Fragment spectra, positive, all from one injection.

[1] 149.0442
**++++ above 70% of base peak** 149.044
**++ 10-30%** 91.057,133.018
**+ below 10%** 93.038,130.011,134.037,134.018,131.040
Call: Tentative composition C5H9O5+. A better scan would help confirm this. Retention 2.4 min.

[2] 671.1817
**++++ above 70% of base peak** 347.076 [C17H15O8+]
**+++ 30-70%** 348.079
**++ 10-30%** 332.054,249.109
**+ below 10%** 85.028 [C4H5O2+],349.086 [C24H13O3+],669.313,145.049 [C6H9O4+],333.070,331.053,239.161 [C14H23O3+],177.049,510.159,449.119
Call: Tentatively COc1cc(-c2oc3cc(O)c(OC)c(O)c3c(=O)c2OC2OC(CO)C(O)C(O)C2OC2OC(CO)C(O)C(O)C2O)ccc1O or a related isomer (C29H34O18, [M+H]+). Retention 2.3 min.

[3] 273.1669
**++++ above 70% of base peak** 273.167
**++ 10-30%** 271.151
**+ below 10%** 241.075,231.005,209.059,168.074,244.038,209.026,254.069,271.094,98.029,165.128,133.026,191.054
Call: Tentative composition C12H26NaO5+. This ion alone may not settle the call. Retention 2.3 min.

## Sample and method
Sample origin: Citrus sinensis
Mass spectrometer: maXis 4G
Study design: Leaf tissues from one branch of a Bridal Sachet sweet orange plant were sampled for a 3D leaf metabolite mapping experiment. Healthy and HLB (citrus greening)-infected plants were sampled.
Extract: ethanol (100%)
Material: leaf
Title: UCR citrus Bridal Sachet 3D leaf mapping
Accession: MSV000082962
